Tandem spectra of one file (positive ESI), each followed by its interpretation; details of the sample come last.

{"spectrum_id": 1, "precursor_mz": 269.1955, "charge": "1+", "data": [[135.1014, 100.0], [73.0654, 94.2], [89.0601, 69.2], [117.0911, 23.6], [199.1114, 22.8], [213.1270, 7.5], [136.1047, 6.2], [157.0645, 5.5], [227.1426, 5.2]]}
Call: Possibly a dimer of the ion at 135.1014. Small ions: 135.1014 C6H15O3+. It comes off at 37.5 min.

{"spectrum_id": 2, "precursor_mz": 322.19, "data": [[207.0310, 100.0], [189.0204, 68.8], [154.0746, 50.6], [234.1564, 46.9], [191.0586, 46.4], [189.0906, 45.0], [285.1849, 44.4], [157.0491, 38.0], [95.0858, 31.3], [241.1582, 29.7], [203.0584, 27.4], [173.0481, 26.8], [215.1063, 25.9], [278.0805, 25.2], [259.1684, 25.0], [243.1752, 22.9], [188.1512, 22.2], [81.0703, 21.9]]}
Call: Small ions: 95.0858 C7H11+. It comes off at 37.6 min.

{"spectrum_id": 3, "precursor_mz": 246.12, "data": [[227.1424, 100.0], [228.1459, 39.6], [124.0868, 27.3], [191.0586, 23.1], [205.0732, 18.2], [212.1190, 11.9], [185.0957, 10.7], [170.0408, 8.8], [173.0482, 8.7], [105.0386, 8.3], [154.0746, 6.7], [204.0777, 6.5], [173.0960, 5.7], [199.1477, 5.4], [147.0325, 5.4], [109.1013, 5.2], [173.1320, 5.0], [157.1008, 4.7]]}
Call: Small ions: 124.0868 C6H10N3+, 109.1013 C8H13+. It comes off at 37.6 min.

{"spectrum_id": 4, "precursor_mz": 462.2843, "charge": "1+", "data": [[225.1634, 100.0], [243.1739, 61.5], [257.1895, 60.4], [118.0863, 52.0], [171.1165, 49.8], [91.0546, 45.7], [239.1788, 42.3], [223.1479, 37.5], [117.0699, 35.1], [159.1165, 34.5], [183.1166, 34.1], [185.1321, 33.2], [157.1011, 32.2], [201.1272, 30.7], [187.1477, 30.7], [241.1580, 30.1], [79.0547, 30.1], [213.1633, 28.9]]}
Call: Small ions: 171.1165 C13H15+, 159.1165 C12H15+, 157.1011 C12H13+, 118.0863 C5H12NO2+, 117.0699 C9H9+. It comes off at 37.6 min.

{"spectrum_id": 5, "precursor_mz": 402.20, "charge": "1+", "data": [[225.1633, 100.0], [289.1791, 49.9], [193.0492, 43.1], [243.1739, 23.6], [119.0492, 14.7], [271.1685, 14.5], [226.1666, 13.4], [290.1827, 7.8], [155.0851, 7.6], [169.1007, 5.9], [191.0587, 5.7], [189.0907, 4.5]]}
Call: Small ions: 169.1007 C13H13+, 155.0851 C12H11+. It comes off at 37.6 min.

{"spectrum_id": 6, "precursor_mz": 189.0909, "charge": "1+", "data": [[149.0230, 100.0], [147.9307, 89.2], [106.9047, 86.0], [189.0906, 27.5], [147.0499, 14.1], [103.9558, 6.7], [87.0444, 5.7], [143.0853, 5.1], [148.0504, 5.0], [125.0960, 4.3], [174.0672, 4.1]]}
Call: Small ions: 143.0853 C11H11+, 87.0444 C4H7O2+. It comes off at 37.6 min.

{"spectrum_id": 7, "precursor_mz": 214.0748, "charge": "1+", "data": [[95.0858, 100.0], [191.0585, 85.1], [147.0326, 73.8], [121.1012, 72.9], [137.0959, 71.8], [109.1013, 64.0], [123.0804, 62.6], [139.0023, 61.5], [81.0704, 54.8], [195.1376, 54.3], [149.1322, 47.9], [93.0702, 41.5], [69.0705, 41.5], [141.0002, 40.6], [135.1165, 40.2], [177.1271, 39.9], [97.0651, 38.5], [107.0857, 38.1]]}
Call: Small ions: 137.0959 C9H13O+, 135.1165 C10H15+, 123.0804 C8H11O+, 109.1013 C8H13+, 107.0857 C8H11+, 97.0651 C6H9O+, 95.0858 C7H11+, 93.0702 C7H9+. It comes off at 37.6 min.

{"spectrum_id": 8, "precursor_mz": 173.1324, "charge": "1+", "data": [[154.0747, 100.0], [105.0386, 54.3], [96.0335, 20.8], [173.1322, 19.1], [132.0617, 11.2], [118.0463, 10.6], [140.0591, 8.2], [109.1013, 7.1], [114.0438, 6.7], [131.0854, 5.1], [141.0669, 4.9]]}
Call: Small ions: 131.0854 C10H11+. It comes off at 37.6 min.

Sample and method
Organism or sample type: Aspergillus wentii
Mass spectrometer: Q Exactive
Study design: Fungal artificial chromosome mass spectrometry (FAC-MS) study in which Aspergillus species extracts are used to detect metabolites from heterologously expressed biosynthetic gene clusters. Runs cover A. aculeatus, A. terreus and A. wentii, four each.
Title: FAC-MS A terreus
Accession: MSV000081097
